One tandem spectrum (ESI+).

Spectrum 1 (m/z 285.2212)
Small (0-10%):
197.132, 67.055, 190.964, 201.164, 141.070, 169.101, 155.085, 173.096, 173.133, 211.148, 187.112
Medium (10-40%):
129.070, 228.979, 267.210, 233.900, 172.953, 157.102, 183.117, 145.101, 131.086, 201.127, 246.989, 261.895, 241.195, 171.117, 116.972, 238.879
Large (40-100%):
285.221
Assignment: Losses from the precursor: H2O to 267.210. The ion is C20H29O+. A better scan would help confirm this. RT 391 s.
Structure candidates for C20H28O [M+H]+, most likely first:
- CC1CC2=CC(=O)CCC2C2CCC3(C)CCC4CC43C12 0.10
- CC1C=C(C=C2C(=O)C3(C)CCC2C3(C)C)C=CC1(C)C 0.04
- none of these 0.86

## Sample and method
Source: Mus musculus
Acquired on: Q Exactive
Preparation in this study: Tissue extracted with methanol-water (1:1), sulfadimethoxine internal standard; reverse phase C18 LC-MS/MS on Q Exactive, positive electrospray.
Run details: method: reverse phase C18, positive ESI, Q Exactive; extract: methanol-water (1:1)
Data set: ABX 3D Mouse Plates 1-16
